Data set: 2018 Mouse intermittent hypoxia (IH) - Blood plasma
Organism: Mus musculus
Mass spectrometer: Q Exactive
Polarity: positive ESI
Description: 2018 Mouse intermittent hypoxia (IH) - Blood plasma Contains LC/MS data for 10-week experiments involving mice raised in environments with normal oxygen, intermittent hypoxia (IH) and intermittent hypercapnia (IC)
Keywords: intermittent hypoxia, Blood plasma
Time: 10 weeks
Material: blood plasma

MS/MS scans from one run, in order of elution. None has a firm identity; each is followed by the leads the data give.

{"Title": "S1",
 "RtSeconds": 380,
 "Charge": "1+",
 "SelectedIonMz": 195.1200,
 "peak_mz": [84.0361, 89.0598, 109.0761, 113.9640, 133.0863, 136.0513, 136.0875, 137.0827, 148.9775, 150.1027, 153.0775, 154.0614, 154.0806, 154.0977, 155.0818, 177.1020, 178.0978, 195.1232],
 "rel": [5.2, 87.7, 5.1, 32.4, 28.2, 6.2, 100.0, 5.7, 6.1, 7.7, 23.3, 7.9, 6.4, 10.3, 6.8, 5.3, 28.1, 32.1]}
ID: Not annotated.

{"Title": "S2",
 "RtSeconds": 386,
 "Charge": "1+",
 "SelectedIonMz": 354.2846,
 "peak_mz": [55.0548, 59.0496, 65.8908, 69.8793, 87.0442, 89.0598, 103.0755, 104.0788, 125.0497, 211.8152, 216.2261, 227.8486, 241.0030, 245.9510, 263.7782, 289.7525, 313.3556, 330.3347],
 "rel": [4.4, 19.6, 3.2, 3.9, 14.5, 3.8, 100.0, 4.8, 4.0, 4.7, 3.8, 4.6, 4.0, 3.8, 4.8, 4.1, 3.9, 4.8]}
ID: By mass alone: 103.0755 C5H11O2+, 87.0442 C4H7O2+, 59.0496 C3H7O+.

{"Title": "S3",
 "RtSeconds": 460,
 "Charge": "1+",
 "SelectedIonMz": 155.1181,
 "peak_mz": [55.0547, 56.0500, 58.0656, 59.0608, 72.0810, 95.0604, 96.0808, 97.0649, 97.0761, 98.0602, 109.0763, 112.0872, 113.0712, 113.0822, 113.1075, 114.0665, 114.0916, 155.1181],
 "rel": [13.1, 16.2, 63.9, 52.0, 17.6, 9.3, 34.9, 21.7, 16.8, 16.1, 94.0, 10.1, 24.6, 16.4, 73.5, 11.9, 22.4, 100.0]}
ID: C8H15N2O+; most likely C8H14N2O as [M+H]+. No structure assigned.
Peak formulas, by exact mass: 155.1181: C8H15N2O+ precursor | 114.0916: C6H12NO+ (C2H3N lost) | 113.1075: C6H13N2+ (C2H2O lost) | 113.0712: C5H9N2O+ (C3H6 lost) | 109.0763: C6H9N2+ (C2H6O lost) | 98.0602: C5H8NO+ (C3H7N lost) | 97.0761: C5H9N2+ (C3H6O lost) | 97.0649: C6H9O+ (C2H6N2 lost) | 96.0808: C6H10N+ (C2H5NO lost) | 95.0604: C5H7N2+ (C3H8O lost) | 72.0810: C4H10N+ (C4H5NO lost) | 59.0608: C2H7N2+ (C6H8O lost) | 58.0656: C3H8N+ (C5H7NO lost) | 56.0500: C3H6N+ (C5H9NO lost) | 55.0547: C4H7+

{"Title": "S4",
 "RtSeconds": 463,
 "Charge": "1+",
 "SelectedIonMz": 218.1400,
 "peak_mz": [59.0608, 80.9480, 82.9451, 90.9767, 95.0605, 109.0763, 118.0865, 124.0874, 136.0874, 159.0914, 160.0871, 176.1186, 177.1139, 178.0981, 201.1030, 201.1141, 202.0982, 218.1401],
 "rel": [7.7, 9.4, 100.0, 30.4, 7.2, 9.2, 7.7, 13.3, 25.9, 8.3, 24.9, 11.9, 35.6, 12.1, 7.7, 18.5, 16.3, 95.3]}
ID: Best ion formula, uncertain: C11H16N5+. Another ion of the same compound would help confirm this.

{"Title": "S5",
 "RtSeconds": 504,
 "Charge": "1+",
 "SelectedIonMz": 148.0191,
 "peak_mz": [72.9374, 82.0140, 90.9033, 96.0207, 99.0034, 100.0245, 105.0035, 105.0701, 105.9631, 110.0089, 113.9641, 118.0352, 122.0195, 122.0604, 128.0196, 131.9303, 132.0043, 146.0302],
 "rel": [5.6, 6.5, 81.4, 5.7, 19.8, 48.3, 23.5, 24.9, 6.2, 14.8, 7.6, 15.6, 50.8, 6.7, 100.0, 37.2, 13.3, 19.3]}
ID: Unassigned.
